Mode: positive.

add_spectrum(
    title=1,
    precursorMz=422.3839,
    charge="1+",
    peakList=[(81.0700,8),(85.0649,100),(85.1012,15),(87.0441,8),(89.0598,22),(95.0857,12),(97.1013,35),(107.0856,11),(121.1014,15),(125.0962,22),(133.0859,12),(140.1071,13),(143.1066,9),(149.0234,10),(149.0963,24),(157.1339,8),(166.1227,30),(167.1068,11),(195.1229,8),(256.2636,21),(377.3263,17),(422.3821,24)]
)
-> Ion formula probably C23H52NO5+. A better scan would help confirm this. It comes off at 673 s.
Assigned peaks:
  81.0700: C6H9+
  85.0649: C5H9O+
  85.1012: C6H13+
  87.0441: C4H7O2+
  95.0857: C7H11+
  97.1013: C7H13+
  107.0856: C8H11+
  125.0962: C8H13O+
  143.1066: C8H15O2+
  166.1227: C10H16NO+
  167.1068: C10H15O2+
  195.1229: C8H19O5+
  377.3263: C21H45O5+ (C2H7N lost)
  422.3821: C23H52NO5+ (precursor)

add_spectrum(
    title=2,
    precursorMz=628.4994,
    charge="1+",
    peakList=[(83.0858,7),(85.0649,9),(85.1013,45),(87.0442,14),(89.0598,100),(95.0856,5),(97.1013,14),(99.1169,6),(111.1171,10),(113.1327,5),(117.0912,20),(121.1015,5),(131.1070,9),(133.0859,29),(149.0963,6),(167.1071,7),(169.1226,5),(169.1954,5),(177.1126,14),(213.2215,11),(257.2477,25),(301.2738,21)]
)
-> Tentatively CCCCCCCCCCCCCCOCCOCCOCCOCCOCCOCCOCCOCCOCCO or a related isomer (C32H66O10, [M+NH4]+). Likely class: Organooxygen compounds. It comes off at 673 s.
Assigned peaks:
  83.0858: C6H11+
  85.0649: C5H9O+
  85.1013: C6H13+
  87.0442: C4H7O2+
  89.0598: C4H9O2+
  95.0856: C7H11+
  97.1013: C7H13+
  99.1169: C7H15+
  111.1171: C8H15+
  113.1327: C8H17+
  117.0912: C6H13O2+
  131.1070: C7H15O2+
  167.1071: C10H15O2+
  169.1226: C10H17O2+
  169.1954: C12H25+
  177.1126: C8H17O4+
  213.2215: C14H29O+
  257.2477: C16H33O2+
  301.2738: C18H37O3+

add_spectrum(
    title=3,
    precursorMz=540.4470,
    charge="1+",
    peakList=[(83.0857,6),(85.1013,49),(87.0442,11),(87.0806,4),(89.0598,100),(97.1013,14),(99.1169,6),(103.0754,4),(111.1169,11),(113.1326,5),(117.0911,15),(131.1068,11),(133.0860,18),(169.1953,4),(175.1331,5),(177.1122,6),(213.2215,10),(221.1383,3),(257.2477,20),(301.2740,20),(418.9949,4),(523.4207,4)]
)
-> Tentatively CCCCCCCCCCCCCCOCCOCCOCCOCCOCCOCCOCCO or a related isomer (C28H58O8, [M+NH4]+). Likely class: Organooxygen compounds. It comes off at 676 s.
Assigned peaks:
  83.0857: C6H11+
  85.1013: C6H13+
  87.0442: C4H7O2+
  97.1013: C7H13+
  99.1169: C7H15+
  111.1169: C8H15+
  113.1326: C8H17+
  117.0911: C6H13O2+
  131.1068: C7H15O2+
  169.1953: C12H25+
  175.1331: C9H19O3+
  213.2215: C14H29O+
  257.2477: C16H33O2+
  523.4207: C28H59O8+ (NH3 lost)
Chance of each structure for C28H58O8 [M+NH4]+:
  CCCCCCCCCCCCCCOCCOCCOCCOCCOCCOCCOCCO: 16%
  CCCCCCCCCCCCOCC(C)OCC(C)OCCOCCOCCOCCOCCO: 6%
  not listed: 78%

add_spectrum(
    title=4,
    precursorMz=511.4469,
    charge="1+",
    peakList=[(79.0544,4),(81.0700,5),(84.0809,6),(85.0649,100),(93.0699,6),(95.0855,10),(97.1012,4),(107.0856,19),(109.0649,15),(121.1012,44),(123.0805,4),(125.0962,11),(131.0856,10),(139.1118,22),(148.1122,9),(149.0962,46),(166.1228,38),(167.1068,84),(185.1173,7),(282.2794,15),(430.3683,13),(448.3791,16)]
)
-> Ion formula probably C30H59N2O4+. It comes off at 676 s.
Assigned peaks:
  81.0700: C6H9+
  84.0809: C5H10N+
  85.0649: C5H9O+
  93.0699: C7H9+
  95.0855: C7H11+
  107.0856: C8H11+
  109.0649: C7H9O+
  125.0962: C8H13O+
  131.0856: C10H11+
  139.1118: C9H15O+
  148.1122: C10H14N+
  166.1228: C10H16NO+
  167.1068: C10H15O2+
  185.1173: C10H17O3+
  282.2794: C18H36NO+
  430.3683: C28H48NO2+ (C2H11NO2 lost)
  448.3791: C28H50NO3+ (C2H9NO lost)

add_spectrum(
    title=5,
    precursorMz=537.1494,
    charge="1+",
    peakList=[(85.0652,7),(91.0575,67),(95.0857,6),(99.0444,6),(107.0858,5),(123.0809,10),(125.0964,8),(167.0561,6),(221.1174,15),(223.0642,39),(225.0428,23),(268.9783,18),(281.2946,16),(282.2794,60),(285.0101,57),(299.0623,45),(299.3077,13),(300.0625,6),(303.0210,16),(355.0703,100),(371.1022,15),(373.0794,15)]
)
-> Reads as siloxane background ion. It comes off at 677 s.

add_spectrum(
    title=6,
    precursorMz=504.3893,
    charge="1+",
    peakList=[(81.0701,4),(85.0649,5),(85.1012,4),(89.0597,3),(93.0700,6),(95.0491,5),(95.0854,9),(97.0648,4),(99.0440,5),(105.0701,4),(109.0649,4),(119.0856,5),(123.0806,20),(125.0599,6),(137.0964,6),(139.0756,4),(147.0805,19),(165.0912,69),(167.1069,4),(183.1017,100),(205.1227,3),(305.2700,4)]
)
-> Ion formula probably C25H55NNaO7+. Another ion of the same compound would help confirm this. It comes off at 677 s.
Assigned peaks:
  81.0701: C6H9+
  85.0649: C5H9O+
  93.0700: C7H9+
  95.0491: C6H7O+
  95.0854: C7H11+
  99.0440: C5H7O2+
  105.0701: C8H9+
  119.0856: C9H11+
  125.0599: C7H9O2+
  137.0964: C9H13O+
  139.0756: C8H11O2+
  147.0805: C10H11O+
  165.0912: C10H13O2+
  167.1069: C10H15O2+
  183.1017: C10H15O3+

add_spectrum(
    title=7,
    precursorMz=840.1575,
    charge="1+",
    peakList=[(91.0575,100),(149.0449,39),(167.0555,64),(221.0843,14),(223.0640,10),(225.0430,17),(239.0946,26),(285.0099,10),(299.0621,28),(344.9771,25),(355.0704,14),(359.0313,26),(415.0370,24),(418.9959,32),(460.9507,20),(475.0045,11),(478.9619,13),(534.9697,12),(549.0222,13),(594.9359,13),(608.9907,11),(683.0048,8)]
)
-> Reads as siloxane background ion. It comes off at 678 s.

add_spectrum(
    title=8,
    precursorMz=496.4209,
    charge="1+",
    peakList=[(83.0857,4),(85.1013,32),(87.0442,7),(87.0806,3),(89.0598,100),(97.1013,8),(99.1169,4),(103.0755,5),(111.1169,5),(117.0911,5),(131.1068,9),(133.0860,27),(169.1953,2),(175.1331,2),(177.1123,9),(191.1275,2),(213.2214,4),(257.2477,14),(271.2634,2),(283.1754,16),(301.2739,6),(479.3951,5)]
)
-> Ion C26H58NO7+, likely [M+NH4]+ of C26H54O7; structure open. A better scan would help confirm this. It comes off at 679 s.
Assigned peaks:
  85.1013: C6H13+
  87.0442: C4H7O2+
  97.1013: C7H13+
  103.0755: C5H11O2+
  111.1169: C8H15+
  117.0911: C6H13O2+
  131.1068: C7H15O2+
  213.2214: C14H29O+
  257.2477: C16H33O2+
  283.1754: C12H27O7+
  479.3951: C26H55O7+ (NH3 lost)
Chance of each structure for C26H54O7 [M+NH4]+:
  3,6,9,12,15,18-Hexaoxadotriacontan-1-ol, CCCCCCCCCCCCCCOCCOCCOCCOCCOCCOCCO: 28%
  CCCCCCCCCCCCC(C)OCCOCCOCCOCCOCCOCCO (in silico): 5%
  not listed: 67%

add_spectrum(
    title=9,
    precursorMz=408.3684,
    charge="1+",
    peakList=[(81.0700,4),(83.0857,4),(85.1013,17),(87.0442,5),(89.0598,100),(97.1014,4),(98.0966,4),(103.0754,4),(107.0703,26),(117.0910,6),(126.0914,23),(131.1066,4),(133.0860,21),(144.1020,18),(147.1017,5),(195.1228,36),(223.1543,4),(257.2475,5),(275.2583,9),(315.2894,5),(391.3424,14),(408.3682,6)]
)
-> Ion formula probably C22H50NO5+. It comes off at 679 s.
Assigned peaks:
  81.0700: C6H9+
  83.0857: C6H11+
  85.1013: C6H13+
  87.0442: C4H7O2+
  107.0703: C4H11O3+
  117.0910: C6H13O2+
  131.1066: C7H15O2+
  147.1017: C7H15O3+
  195.1228: C8H19O5+
  223.1543: C10H23O5+ (C12H27N lost)
  275.2583: C16H35O3+ (C6H15NO2 lost)
  315.2894: C19H39O3+ (C3H11NO2 lost)
  391.3424: C22H47O5+ (NH3 lost)
  408.3682: C22H50NO5+ (precursor)

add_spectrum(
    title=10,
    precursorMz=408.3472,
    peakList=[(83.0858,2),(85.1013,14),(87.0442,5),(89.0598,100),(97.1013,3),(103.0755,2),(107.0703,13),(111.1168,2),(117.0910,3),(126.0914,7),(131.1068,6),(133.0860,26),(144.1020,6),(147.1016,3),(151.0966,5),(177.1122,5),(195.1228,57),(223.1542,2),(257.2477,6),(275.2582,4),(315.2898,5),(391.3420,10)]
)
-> Ion formula probably C25H46NO3+. It comes off at 680 s.
Assigned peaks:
  85.1013: C6H13+
  87.0442: C4H7O2+
  107.0703: C4H11O3+
  126.0914: C7H12NO+
  131.1068: C7H15O2+
  144.1020: C7H14NO2+
  257.2477: C16H33O2+ (C9H13NO lost)
  275.2582: C16H35O3+ (C9H11N lost)
  315.2898: C19H39O3+ (C6H7N lost)

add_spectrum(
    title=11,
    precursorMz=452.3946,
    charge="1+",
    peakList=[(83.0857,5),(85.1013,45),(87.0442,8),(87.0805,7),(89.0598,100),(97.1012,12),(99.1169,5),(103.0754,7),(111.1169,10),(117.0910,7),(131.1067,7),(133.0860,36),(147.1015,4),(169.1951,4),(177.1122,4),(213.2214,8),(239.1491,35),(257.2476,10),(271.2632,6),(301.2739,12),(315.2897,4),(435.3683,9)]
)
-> Tentatively CCCCCCCCCCCCCCOCCOCCOCCOCCOCCO or a related isomer (C24H50O6, [M+NH4]+). Likely class: Organooxygen compounds. It comes off at 680 s.
Assigned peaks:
  83.0857: C6H11+
  85.1013: C6H13+
  87.0442: C4H7O2+
  87.0805: C5H11O+
  97.1012: C7H13+
  99.1169: C7H15+
  103.0754: C5H11O2+
  111.1169: C8H15+
  117.0910: C6H13O2+
  131.1067: C7H15O2+
  169.1951: C12H25+
  213.2214: C14H29O+
  239.1491: C10H23O6+
  435.3683: C24H51O6+ (NH3 lost)
Chance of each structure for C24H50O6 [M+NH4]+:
  CCCCCCCCCCCCCCOCCOCCOCCOCCOCCO: 67%
  not listed: 33%

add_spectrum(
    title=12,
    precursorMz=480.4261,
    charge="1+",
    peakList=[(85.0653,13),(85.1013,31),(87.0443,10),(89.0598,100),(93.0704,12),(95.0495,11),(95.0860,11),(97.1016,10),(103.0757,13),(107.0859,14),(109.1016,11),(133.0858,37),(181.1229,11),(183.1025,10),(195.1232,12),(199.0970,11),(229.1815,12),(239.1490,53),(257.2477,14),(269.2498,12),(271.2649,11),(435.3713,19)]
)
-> Tentatively 2-[2-[2-[2-(2-hexadecoxyethoxy)ethoxy]ethoxy]ethoxy]ethanol, CCCCCCCCCCCCCCCCOCCOCCOCCOCCOCCO or a related isomer (C26H54O6, [M+NH4]+). Likely class: Organooxygen compounds. It comes off at 681 s.
Assigned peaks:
  85.0653: C5H9O+
  85.1013: C6H13+
  87.0443: C4H7O2+
  93.0704: C7H9+
  95.0495: C6H7O+
  95.0860: C7H11+
  97.1016: C7H13+
  103.0757: C5H11O2+
  107.0859: C8H11+
  109.1016: C8H13+
  181.1229: C11H17O2+
  183.1025: C10H15O3+
  195.1232: C8H19O5+
  239.1490: C10H23O6+
  257.2477: C16H33O2+
Chance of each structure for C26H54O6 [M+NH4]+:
  2-[2-[2-[2-(2-hexadecoxyethoxy)ethoxy]ethoxy]ethoxy]ethanol, CCCCCCCCCCCCCCCCOCCOCCOCCOCCOCCO: 27%
  not listed: 73%

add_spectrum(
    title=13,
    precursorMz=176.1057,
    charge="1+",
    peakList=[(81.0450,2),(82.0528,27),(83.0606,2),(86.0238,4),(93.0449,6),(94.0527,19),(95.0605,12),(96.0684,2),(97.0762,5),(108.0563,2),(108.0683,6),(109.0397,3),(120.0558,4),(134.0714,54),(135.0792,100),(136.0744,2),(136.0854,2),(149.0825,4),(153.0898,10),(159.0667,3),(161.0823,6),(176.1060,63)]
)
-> Small ions: 161.0823 C8H9N4+, 134.0714 C7H8N3+. No formula scored well. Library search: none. It comes off at 682 s.

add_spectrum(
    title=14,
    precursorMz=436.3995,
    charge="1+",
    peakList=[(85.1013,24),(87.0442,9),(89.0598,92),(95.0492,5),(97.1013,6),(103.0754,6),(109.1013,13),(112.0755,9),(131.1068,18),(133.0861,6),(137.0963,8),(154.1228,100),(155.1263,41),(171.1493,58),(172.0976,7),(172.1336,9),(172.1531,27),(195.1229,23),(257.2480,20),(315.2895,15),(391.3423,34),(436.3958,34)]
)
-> Ion formula probably C24H54NO5+. It comes off at 682 s.
Assigned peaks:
  85.1013: C6H13+
  87.0442: C4H7O2+
  95.0492: C6H7O+
  97.1013: C7H13+
  103.0754: C5H11O2+
  109.1013: C8H13+
  131.1068: C7H15O2+
  137.0963: C9H13O+
  154.1228: C9H16NO+
  172.1336: C9H18NO2+
  195.1229: C8H19O5+
  391.3423: C22H47O5+ (C2H7N lost)
  436.3958: C24H54NO5+ (precursor)

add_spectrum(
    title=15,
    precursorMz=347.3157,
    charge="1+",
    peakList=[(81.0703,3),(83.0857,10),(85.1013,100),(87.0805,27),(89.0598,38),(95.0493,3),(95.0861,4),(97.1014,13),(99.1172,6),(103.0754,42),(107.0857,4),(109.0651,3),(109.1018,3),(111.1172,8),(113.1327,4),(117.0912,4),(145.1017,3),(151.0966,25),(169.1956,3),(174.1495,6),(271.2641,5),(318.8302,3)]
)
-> Ion C20H43O4+, likely [M+H]+ of C20H42O4; structure open. Likely class: Organooxygen compounds. It comes off at 683 s.
Assigned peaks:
  83.0857: C6H11+
  85.1013: C6H13+
  87.0805: C5H11O+
  97.1014: C7H13+
  99.1172: C7H15+
  103.0754: C5H11O2+
  111.1172: C8H15+
  113.1327: C8H17+
  151.0966: C6H15O4+ (C14H28 lost)
  271.2641: C17H35O2+ (C3H8O2 lost)
Chance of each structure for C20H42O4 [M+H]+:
  2-[2-(2-tetradecoxyethoxy)ethoxy]ethanol, CCCCCCCCCCCCCCOCCOCCOCCO: 16%
  CCCCCCCCCCCCOCCOCC(C)OCC(C)O (in silico): 5%
  not listed: 79%

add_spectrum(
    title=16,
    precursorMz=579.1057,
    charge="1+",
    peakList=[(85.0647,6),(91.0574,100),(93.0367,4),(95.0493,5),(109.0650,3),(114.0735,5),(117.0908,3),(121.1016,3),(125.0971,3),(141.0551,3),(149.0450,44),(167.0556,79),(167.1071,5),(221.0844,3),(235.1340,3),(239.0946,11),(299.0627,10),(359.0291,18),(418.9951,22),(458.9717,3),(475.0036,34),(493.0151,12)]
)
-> Reads as siloxane background ion. It comes off at 684 s.

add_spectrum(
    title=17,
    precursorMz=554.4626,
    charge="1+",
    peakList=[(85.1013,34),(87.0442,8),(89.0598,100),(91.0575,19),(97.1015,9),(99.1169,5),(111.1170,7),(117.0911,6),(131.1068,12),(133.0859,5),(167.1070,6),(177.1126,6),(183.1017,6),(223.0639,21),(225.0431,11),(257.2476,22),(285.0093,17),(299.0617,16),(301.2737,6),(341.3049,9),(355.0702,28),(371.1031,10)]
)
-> Tentatively CCCCCCCCCCCCOCCOCCOCCOCCOCCOCCOCCOC(C)C or a related isomer (C29H60O8, [M+NH4]+). Likely class: Organooxygen compounds. It comes off at 687 s.
Assigned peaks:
  85.1013: C6H13+
  87.0442: C4H7O2+
  97.1015: C7H13+
  99.1169: C7H15+
  111.1170: C8H15+
  117.0911: C6H13O2+
  131.1068: C7H15O2+
  167.1070: C10H15O2+
  183.1017: C10H15O3+
  257.2476: C16H33O2+
  301.2737: C18H37O3+
Chance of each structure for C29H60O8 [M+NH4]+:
  CCCCCCCCCCCCOCCOCCOCCOCCOCCOCCOCCOC(C)C: 18%
  CCCCCCCCCCCCOCC(C)OCC(C)OCC(C)OCCOCCOCCOCCO: 4%
  CCCCCCCCCCCCOCCOCCOCCOCCOCCCCCOCCOCCO: 4%
  not listed: 74%

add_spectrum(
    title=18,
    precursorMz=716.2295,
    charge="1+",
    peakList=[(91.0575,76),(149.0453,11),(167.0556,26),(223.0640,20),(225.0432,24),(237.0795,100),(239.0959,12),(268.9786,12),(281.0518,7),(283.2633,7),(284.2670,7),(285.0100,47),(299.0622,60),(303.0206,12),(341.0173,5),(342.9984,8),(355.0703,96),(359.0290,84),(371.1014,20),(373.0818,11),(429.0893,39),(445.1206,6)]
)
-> Reads as siloxane background ion. It comes off at 688 s.

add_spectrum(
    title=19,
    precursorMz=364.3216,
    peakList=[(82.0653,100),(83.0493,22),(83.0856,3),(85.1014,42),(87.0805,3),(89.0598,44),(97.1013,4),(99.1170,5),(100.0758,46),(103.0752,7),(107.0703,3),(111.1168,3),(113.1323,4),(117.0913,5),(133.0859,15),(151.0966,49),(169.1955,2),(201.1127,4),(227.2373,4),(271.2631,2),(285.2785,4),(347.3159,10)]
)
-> The ion is C23H42NO2+. A better scan would help confirm this. It comes off at 688 s.
Assigned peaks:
  82.0653: C5H8N+
  83.0493: C5H7O+
  85.1014: C6H13+
  99.1170: C7H15+
  100.0758: C5H10NO+
  103.0752: C5H11O2+
  117.0913: C6H13O2+
  227.2373: C15H31O+ (C8H11NO lost)

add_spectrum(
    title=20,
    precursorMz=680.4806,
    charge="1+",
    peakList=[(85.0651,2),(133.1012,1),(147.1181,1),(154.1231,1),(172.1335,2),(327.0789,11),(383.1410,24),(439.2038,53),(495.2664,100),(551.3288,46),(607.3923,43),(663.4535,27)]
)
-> Likely Tris(2,4-di-tert-butylphenyl)phosphate, CC(C)(C)c1ccc(OP(=O)(Oc2ccc(C(C)(C)C)cc2C(C)(C)C)Oc2ccc(C(C)(C)C)cc2C(C)(C)C)c(C(C)(C)C)c1 (C42H63O4P, [M+NH4]+). Likely class: Organic phosphoric acids and derivatives. It comes off at 689 s.
Assigned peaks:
  327.0789: C18H16O4P+
  383.1410: C22H24O4P+
  439.2038: C26H32O4P+
  495.2664: C30H40O4P+ (C12H27N lost)
  551.3288: C34H48O4P+ (C8H19N lost)
  607.3923: C38H56O4P+ (C4H11N lost)
  663.4535: C42H64O4P+ (NH3 lost)
Chance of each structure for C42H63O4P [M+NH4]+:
  Tris(2,4-di-tert-butylphenyl)phosphate, CC(C)(C)c1ccc(OP(=O)(Oc2ccc(C(C)(C)C)cc2C(C)(C)C)Oc2ccc(C(C)(C)C)cc2C(C)(C)C)c(C(C)(C)C)c1: 84%
  not listed: 16%

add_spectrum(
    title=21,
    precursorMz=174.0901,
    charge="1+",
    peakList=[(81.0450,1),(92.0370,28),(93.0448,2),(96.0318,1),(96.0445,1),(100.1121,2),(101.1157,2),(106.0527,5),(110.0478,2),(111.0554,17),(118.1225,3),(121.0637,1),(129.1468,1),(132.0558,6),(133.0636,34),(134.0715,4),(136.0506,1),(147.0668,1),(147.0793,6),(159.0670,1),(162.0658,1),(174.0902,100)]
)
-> Mass differences fit HCN to 147.0793. Small ions: 134.0715 C7H8N3+, 132.0558 C7H6N3+, 100.1121 C6H14N+. No formula scored well. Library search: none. It comes off at 689 s.

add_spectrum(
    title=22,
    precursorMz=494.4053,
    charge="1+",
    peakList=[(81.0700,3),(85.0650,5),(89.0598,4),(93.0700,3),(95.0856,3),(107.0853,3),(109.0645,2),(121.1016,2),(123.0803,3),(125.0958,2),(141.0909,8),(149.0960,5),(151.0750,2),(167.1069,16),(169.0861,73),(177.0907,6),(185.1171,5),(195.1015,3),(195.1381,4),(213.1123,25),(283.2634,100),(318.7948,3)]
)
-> The ion is C26H56NO7+. Likely class: Fatty Acyls. A better scan would help confirm this. It comes off at 693 s.
Assigned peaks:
  85.0650: C5H9O+
  141.0909: C8H13O2+
  167.1069: C10H15O2+
  169.0861: C9H13O3+
  177.0907: C11H13O2+
  185.1171: C10H17O3+
  213.1123: C11H17O4+

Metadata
Source given for the study: environmental samples
Acquired on: Q Exactive
Study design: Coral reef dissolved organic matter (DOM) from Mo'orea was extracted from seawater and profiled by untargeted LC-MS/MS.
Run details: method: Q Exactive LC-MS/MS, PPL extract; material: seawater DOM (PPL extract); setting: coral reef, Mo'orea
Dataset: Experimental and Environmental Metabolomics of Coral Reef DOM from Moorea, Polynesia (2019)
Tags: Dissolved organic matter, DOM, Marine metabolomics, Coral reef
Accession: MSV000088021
